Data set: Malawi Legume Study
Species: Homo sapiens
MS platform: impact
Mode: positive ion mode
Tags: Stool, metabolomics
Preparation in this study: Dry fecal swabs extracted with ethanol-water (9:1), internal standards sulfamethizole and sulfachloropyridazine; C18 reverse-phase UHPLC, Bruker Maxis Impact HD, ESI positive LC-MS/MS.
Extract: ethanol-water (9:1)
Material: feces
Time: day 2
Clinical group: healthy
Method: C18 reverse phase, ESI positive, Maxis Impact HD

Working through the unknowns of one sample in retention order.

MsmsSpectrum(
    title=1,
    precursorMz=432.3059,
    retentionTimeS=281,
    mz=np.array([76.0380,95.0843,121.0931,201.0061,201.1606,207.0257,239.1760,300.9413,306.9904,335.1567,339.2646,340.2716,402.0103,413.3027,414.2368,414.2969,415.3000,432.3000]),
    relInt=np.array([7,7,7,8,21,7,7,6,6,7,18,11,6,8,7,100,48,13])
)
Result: Ion formula C26H42NO4+; adduct and structure open. This scan alone may not settle the call.
Annotated peaks: 76.0380 = C2H6NO2+ | 95.0843 = C7H11+ | 339.2646 = C24H35O+ (C2H7NO3 lost) | 414.2969 = C26H40NO3+ (H2O lost)

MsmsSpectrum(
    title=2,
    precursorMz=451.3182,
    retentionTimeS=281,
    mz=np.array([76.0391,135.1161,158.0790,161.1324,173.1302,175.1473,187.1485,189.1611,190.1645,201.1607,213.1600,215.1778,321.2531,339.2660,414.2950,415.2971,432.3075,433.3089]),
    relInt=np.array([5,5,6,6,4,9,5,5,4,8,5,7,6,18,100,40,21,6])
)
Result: Tentative composition C25H43N2O5+. This scan alone may not settle the call. Much of the strong signal is not assigned to this ion.

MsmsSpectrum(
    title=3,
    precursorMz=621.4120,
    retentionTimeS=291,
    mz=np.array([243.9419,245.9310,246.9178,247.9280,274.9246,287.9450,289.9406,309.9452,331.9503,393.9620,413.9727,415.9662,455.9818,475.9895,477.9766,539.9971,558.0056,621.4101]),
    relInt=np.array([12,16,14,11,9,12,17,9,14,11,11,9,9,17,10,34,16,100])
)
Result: Tentative composition C30H62NaO11+. Another ion of the same compound would help confirm this. Much of the strong signal is not assigned to this ion.

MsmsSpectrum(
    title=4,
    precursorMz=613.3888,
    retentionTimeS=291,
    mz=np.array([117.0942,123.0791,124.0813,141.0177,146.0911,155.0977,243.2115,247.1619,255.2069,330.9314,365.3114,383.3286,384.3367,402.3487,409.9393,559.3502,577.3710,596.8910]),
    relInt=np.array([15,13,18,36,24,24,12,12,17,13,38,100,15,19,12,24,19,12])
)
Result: Likely formula C33H56O10 ([M+H]+, ion C33H57O10+). Likely class: Steroids and steroid derivatives. This scan alone may not settle the call.
Annotated peaks: 123.0791 = C8H11O+ | 141.0177 = C6H5O4+ | 243.2115 = C18H27+ | 383.3286 = C27H43O+ | 559.3502 = C29H51O10+ (C4H6 lost) | 577.3710 = C33H53O8+ (2 H2O lost)

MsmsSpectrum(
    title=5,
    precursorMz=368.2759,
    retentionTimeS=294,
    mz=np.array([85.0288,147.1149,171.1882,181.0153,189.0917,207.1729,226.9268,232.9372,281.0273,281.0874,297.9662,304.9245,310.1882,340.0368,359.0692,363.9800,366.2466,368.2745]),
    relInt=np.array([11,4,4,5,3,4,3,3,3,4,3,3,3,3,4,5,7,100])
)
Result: Ion formula C21H38NO4+; adduct and structure open. This scan alone may not settle the call.

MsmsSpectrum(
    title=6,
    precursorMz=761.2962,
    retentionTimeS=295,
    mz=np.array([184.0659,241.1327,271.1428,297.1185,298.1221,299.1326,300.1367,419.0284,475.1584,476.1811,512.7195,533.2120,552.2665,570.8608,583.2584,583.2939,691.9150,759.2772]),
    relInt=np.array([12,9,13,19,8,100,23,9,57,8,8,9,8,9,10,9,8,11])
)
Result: Tentative composition C39H45N4O12+. This scan alone may not settle the call.
Ranked candidates for C39H44N4O12 [M+H]+: Bilirubin glucuronide, C=CC1=C(C)C(=Cc2[nH]c(Cc3[nH]c(C=C4NC(=O)C(C)=C4C=C)c(C)c3CCC(=O)O)c(CCC(=O)OC3OC(C(=O)O)C(O)C(O)C3O)c2C)NC1=O: 15% | mono(glucosyluronic acid)bilirubin, C=CC1=C(C)C(=Cc2[nH]c(Cc3[nH]c(C=C4NC(=O)C(C)=C4C=C)c(C)c3CCC(=O)OC3OC(C(=O)O)C(O)C(O)C3O)c(CCC(=O)O)c2C)NC1=O: 8% | C=CC1=C(C)C(=CC2=NC(Cc3[nH]c(C=C4NC(=O)C(C)=C4C=C)c(C)c3CCC(=O)OC3OC(C(=O)O)C(O)C(O)C3O)C(CCC(=O)O)=C2C)NC1=O: 4% | C=CC1=C(C)C(=Cc2[nH]c(Cc3[nH]c(C=C4NC(=O)C(C)=C4C=C)c(C)c3CCC(=O)O)c(CCC(=O)OC3C(O)OC(C(=O)O)C(O)C3O)c2C)NC1=O: 3% | something else: 70%
Annotated peaks: 241.1327 = C15H17N2O+ | 271.1428 = C16H19N2O2+

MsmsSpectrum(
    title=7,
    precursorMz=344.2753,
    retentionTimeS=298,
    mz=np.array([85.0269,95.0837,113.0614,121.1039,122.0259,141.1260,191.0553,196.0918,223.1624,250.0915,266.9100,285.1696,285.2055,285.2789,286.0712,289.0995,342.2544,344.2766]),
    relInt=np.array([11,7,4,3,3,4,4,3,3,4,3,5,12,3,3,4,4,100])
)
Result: Tentative composition C19H38NO4+. This scan alone may not settle the call.

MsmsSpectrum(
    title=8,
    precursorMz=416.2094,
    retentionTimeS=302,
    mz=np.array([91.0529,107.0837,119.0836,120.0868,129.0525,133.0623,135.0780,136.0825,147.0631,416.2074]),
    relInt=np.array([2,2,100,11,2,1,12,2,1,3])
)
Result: Tentative composition C23H30NO6+. This scan alone may not settle the call.
Annotated peaks: 119.0836 = C9H11+ | 416.2074 = C23H30NO6+ precursor

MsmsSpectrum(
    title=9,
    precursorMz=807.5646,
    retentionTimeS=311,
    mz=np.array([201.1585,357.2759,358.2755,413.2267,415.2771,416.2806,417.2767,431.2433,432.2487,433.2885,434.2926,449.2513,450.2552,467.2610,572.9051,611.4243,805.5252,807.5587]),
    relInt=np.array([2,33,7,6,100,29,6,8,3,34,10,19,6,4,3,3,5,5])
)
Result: Tentative composition C48H80NaO8+. This scan alone may not settle the call.
Annotated peaks: 415.2771 = C24H40NaO4+

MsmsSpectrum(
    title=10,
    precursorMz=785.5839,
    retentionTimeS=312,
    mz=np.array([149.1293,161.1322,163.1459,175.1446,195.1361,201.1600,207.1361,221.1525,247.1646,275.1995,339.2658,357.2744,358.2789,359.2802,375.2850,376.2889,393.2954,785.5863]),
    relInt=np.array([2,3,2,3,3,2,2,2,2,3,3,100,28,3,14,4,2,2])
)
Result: Tentative composition C48H81O8+. This scan alone may not settle the call.
Annotated peaks: 357.2744 = C24H37O2+ | 375.2850 = C24H39O3+ | 785.5863 = C48H81O8+ precursor

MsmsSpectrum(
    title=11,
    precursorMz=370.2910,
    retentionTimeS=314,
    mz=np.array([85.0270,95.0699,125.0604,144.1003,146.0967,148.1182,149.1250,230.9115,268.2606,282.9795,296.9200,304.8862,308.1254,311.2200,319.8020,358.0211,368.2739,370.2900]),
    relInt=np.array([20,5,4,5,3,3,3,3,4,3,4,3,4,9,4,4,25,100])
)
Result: Ion formula C21H40NO4+; adduct and structure open. This scan alone may not settle the call.

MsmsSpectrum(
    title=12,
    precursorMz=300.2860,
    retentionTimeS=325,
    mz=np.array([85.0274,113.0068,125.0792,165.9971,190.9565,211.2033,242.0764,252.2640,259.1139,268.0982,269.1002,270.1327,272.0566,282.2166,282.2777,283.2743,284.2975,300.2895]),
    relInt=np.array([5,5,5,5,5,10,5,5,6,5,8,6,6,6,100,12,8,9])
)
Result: Ion formula C18H38NO2+; adduct and structure open. This scan alone may not settle the call.
Annotated peaks: 85.0274 = C4H5O2+ | 211.2033 = C14H27O+ (C4H11NO lost) | 282.2777 = C18H36NO+ (H2O lost) | 300.2895 = C18H38NO2+ precursor

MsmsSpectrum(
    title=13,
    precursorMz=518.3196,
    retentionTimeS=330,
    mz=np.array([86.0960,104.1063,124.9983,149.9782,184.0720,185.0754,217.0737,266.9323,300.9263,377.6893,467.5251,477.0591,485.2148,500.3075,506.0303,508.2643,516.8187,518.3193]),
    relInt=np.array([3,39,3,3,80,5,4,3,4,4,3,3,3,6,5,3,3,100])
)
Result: Likely formula C26H48NO7P ([M+H]+, ion C26H49NO7P+). Likely class: Glycerophospholipids.
Annotated peaks: 86.0960 = C5H12N+ | 104.1063 = C5H14NO+ | 184.0720 = C5H15NO4P+ | 500.3075 = C26H47NO6P+ (H2O lost) | 518.3193 = C26H49NO7P+ precursor

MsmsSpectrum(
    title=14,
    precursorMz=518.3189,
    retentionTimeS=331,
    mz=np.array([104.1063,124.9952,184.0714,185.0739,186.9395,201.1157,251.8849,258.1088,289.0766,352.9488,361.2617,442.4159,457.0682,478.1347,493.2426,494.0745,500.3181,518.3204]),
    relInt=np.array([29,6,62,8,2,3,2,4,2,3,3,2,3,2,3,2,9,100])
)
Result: Tentatively the lipid LPC 18:3 (C26H48NO7P, [M+H]+).
Annotated peaks: 104.1063 = C5H14NO+ | 184.0714 = C5H15NO4P+ | 500.3181 = C26H47NO6P+ (H2O lost) | 518.3204 = C26H49NO7P+ precursor

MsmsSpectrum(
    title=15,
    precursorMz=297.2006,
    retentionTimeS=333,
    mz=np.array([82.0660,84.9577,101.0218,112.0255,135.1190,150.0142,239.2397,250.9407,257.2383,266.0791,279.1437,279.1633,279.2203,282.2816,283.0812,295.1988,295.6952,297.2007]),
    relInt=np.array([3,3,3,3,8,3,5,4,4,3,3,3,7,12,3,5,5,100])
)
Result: Ion formula C15H30NaO4+; adduct and structure open. Another ion of the same compound would help confirm this.

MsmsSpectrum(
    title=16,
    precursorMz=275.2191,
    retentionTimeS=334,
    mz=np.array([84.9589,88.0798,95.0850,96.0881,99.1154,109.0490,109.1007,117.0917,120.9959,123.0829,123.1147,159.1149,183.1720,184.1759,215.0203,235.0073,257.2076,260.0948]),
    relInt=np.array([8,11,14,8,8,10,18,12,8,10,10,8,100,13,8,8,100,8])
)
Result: Tentatively the lipid MG 12:0 (C15H30O4, [M+H]+).
Annotated peaks: 95.0850 = C7H11+ (C8H20O4 lost) | 99.1154 = C7H15+ (C8H16O4 lost) | 109.0490 = C3H9O4+ (C12H22 lost) | 109.1007 = C8H13+ (C7H18O4 lost) | 117.0917 = C6H13O2+ (C9H18O2 lost) | 123.1147 = C9H15+ (C6H16O4 lost) | 159.1149 = C12H15+ (C3H16O4 lost) | 183.1720 = C12H23O+ (C3H8O3 lost) | 257.2076 = C15H29O3+ (H2O lost)

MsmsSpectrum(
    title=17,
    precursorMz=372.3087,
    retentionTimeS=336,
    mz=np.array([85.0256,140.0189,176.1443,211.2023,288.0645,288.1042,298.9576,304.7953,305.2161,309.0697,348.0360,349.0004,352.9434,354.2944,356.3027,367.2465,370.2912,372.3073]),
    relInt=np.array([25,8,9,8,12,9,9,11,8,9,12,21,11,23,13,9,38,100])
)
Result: Tentative composition C21H42NO4+. This scan alone may not settle the call.

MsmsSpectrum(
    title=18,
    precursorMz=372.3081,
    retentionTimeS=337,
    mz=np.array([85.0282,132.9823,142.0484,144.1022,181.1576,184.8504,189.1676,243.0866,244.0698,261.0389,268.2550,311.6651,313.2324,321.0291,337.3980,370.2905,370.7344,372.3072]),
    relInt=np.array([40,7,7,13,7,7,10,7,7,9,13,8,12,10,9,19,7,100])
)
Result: Tentative composition C21H42NO4+. This scan alone may not settle the call.

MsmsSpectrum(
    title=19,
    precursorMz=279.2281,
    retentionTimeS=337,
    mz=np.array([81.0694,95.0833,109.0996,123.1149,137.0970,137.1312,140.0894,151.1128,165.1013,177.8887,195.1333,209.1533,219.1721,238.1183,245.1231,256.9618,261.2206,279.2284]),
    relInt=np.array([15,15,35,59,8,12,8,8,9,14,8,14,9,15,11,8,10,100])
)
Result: Tentative composition C16H32NaO2+. This scan alone may not settle the call.
Ranked candidates for C16H32O2 [M+Na]+: Palmitic acid, CCCCCCCCCCCCCCCC(=O)O: 28% | something else: 72%
Annotated peaks: 81.0694 = C6H9+ (C10H23NaO2 lost) | 195.1333 = C10H20NaO2+ (C6H12 lost) | 209.1533 = C11H22NaO2+ (C5H10 lost) | 219.1721 = C13H24NaO+ (C3H8O lost) | 261.2206 = C16H30NaO+ (H2O lost) | 279.2284 = C16H32NaO2+ precursor

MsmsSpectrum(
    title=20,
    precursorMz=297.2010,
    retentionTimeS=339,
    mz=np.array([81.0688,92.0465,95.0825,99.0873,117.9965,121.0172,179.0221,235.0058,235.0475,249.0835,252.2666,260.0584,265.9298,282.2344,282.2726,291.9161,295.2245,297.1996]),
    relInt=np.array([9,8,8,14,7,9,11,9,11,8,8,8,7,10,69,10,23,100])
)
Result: Tentative composition C15H30NaO4+. May be an in-source fragment. Much of the strong signal is not assigned to this ion.

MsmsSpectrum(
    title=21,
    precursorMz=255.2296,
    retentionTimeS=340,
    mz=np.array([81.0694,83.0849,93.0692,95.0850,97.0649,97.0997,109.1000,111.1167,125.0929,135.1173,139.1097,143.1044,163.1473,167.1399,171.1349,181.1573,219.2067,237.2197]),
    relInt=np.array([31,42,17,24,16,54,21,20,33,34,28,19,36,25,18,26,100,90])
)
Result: Ion formula C16H31O2+; adduct and structure open.
Annotated peaks: 81.0694 = C6H9+ (C10H22O2 lost) | 83.0849 = C6H11+ (C10H20O2 lost) | 93.0692 = C7H9+ (C9H22O2 lost) | 95.0850 = C7H11+ (C9H20O2 lost) | 97.0649 = C6H9O+ (C10H22O lost) | 97.0997 = C7H13+ (C9H18O2 lost) | 109.1000 = C8H13+ (C8H18O2 lost) | 111.1167 = C8H15+ (C8H16O2 lost) | 135.1173 = C10H15+ (C6H16O2 lost) | 139.1097 = C9H15O+ (C7H16O lost) | 181.1573 = C12H21O+ (C4H10O lost) | 237.2197 = C16H29O+ (H2O lost)

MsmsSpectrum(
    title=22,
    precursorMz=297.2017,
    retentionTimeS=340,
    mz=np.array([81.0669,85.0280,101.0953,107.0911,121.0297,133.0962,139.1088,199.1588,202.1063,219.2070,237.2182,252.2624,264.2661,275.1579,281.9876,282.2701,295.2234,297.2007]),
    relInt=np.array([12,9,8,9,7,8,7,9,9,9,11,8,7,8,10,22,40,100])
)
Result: Tentative composition C15H30NaO4+. May be an in-source fragment.

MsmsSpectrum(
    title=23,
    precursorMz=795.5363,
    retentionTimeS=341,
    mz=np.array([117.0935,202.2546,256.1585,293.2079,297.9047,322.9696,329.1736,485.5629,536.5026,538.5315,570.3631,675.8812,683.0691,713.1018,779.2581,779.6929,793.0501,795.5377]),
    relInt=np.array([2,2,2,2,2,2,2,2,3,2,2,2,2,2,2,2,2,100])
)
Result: Tentative composition C39H80NaO14+. Another ion of the same compound would help confirm this.

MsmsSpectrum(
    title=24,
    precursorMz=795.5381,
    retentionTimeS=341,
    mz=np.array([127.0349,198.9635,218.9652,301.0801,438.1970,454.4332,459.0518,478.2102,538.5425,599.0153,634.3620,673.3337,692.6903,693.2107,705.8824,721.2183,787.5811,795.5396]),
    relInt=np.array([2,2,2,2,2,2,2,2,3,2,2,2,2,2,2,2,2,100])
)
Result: Tentative composition C39H80NaO14+. Another ion of the same compound would help confirm this.

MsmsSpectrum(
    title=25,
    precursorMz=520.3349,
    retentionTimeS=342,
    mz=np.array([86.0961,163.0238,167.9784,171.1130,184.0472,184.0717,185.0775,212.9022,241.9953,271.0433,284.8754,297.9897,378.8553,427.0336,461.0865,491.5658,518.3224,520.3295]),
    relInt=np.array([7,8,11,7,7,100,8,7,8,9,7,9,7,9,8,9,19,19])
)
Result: Tentative composition C26H51NO7P+. Likely class: Glycerophospholipids.
Annotated peaks: 86.0961 = C5H12N+ | 184.0717 = C5H15NO4P+
